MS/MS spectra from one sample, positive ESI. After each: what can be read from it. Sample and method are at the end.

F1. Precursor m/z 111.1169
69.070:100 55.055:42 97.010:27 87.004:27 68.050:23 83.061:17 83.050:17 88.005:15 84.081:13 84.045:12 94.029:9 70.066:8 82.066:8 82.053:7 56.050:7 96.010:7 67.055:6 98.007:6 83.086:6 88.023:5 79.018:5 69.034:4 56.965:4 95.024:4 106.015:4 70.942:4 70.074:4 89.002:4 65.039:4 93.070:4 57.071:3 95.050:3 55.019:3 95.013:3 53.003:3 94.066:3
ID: Mass differences fit C3H6 to 69.070, C4H8 to 55.055. Small ions: 83.086 C6H11+, 69.070 C5H9+, 67.055 C5H7+. The spectrum may be mixed. Elutes at 1.1 min. CE 30.

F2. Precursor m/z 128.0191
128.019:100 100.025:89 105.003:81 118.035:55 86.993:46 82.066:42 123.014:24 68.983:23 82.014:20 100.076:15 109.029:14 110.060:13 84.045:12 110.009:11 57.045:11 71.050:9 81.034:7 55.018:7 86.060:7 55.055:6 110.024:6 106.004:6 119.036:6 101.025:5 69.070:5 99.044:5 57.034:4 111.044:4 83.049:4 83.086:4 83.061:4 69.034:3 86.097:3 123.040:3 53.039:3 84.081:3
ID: Probably not a sample metabolite as such: magnesium adduct ion, MgC3H6NO3+. The spectrum may be mixed. Elutes at 1.1 min. CE 30.

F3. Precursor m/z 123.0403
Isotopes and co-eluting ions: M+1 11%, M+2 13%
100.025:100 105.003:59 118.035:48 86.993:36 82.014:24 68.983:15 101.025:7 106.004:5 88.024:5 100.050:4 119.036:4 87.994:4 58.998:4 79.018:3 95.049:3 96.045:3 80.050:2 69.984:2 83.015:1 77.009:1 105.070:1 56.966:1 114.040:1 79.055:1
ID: Probably not a sample metabolite as such: magnesium adduct ion, MgC4H7N2O+. Elutes at 1.2 min. CE 30.

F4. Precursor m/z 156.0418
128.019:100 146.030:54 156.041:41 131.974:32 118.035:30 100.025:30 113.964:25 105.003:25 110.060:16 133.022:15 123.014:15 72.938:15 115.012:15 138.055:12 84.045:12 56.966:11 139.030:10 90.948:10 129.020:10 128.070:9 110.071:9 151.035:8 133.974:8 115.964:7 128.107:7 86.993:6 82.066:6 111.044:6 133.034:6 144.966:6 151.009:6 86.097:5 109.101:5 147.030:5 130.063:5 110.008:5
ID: Ion formula probably C8H7NNaO+. Another ion of the same compound would help confirm this. Some main peaks are unassigned, so the spectrum may be mixed. The spectrum may be mixed. Elutes at 1.2 min. CE 30.

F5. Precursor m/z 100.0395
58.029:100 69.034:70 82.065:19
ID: Ion formula probably C4H6NO2+. The spectrum may be mixed. Elutes at 1.1 min. CE 30.
Peaks:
58.029 = C2H4NO+

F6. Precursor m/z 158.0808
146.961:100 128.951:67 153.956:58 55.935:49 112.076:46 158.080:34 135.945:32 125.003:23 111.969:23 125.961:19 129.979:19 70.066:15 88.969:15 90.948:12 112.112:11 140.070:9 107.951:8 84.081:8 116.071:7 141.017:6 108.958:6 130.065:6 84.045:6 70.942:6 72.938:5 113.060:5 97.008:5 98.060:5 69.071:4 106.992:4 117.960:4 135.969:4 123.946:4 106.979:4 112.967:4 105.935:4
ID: Composition C7H12NO3+; not identified further. This scan alone may not settle the call. Some main peaks are unassigned, so the spectrum may be mixed. The spectrum may be mixed. Elutes at 1.1 min. CE 30.

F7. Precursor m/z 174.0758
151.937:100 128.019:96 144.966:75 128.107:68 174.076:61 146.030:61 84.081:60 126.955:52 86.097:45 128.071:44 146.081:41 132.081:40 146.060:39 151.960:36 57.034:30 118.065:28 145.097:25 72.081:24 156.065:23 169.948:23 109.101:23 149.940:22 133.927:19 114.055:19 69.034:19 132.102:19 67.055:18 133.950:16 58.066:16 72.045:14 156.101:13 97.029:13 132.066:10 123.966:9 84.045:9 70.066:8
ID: Likely formula C7H11NO4 ([M+H]+, ion C7H12NO4+). The spectrum may be mixed. Elutes at 1.1 min. CE 30.

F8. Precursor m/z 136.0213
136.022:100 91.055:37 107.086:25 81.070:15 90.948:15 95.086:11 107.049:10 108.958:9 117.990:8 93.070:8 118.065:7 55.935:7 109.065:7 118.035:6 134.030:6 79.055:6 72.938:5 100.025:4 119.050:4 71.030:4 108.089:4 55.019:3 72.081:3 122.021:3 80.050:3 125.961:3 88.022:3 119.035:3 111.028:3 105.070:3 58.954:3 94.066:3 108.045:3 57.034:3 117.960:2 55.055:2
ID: Ion formula probably C7H6NS+. This spectrum alone may not be enough to confirm it. The spectrum may be mixed. Elutes at 1.1 min. CE 30.

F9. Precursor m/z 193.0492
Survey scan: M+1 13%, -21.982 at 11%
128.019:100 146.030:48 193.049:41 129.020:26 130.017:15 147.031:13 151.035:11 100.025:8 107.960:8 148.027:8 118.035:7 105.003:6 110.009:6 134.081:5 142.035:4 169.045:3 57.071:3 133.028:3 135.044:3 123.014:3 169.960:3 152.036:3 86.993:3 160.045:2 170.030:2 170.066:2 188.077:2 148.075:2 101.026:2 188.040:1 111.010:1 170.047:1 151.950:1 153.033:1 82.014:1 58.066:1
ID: Ion formula probably C10H9O4+. This spectrum alone may not be enough to confirm it. Some main peaks are unassigned, so the spectrum may be mixed. Elutes at 1.2 min. CE 30.

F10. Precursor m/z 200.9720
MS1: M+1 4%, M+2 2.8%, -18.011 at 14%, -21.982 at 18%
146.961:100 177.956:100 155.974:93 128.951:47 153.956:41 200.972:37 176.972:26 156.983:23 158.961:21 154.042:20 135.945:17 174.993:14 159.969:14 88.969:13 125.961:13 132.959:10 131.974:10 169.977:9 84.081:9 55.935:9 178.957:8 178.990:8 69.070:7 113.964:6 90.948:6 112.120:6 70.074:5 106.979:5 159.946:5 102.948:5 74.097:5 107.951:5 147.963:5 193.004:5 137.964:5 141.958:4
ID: Reads as inorganic or metal-containing ion. Elutes at 1.1 min. CE 30.

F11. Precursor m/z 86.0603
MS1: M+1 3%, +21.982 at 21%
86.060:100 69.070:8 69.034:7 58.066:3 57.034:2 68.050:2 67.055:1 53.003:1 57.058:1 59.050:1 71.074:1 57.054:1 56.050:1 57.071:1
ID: Likely formula C4H7NO ([M+H]+, ion C4H8NO+). Elutes at 1.1 min. CE 30.
Peaks:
56.050 = C3H6N+
57.034 = C3H5O+
58.066 = C3H8N+
59.050 = C3H7O+
68.050 = C4H6N+
69.034 = C4H5O+
86.060 = C4H8NO+ precursor
Possible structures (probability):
2-Pyrrolidinone, OC1=NCCC1 as [M+H]+: 12%
gamma-Aminobutyric acid, NCCCC(=O)O as [M+H-H2O]+: 4%
other: 84%

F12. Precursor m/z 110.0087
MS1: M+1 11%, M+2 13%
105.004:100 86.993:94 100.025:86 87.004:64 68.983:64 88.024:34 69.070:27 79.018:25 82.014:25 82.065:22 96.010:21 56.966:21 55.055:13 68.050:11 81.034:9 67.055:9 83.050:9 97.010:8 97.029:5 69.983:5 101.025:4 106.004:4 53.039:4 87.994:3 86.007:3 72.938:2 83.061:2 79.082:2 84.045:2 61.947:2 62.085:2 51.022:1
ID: Probably not a sample metabolite as such: magnesium adduct ion, MgC3H4NO2+. Elutes at 1.2 min. CE 30.

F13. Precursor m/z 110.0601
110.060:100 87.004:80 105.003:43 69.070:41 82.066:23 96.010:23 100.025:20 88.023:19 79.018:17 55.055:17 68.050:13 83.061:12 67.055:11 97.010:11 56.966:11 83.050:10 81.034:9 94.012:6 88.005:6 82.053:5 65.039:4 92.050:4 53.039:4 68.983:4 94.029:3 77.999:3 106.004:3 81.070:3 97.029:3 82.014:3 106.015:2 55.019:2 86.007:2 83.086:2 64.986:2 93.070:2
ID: Ion formula probably C6H8NO+. This spectrum alone may not be enough to confirm it. Some main peaks are unassigned, so the spectrum may be mixed. The spectrum may be mixed. Elutes at 1.1 min. CE 30.

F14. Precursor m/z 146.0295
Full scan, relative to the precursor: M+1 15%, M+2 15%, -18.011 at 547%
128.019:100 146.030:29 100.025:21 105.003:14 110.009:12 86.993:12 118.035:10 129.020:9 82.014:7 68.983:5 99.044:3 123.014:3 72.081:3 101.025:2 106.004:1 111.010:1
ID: Probably not a sample metabolite as such: magnesium adduct ion, MgC3H8NO4+. Elutes at 1.2 min. CE 30.

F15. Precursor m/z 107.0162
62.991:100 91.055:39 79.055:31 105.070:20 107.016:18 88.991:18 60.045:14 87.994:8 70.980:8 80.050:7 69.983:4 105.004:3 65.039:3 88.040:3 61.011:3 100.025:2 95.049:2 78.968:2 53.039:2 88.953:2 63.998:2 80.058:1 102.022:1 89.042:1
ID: Unknown. The spectrum may be mixed. Elutes at 1.2 min. CE 30.

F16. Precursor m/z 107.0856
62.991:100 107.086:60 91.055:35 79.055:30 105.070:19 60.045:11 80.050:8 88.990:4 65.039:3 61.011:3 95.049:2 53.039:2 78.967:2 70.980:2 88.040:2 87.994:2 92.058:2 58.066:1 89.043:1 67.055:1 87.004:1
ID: Composition C8H11+; not identified further. The spectrum may be mixed. Elutes at 1.1 min. CE 30.

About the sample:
Species: Mus musculus
Mass spectrometer: Thermo Q Exactive Orbitrap
Treatment: unilateral ischemia-reperfusion (UIR)
Method: positive mode
Material: kidney
Time: day 21 after surgery
Strain: C57BL/6
Sample: surgery: UIR
Dataset: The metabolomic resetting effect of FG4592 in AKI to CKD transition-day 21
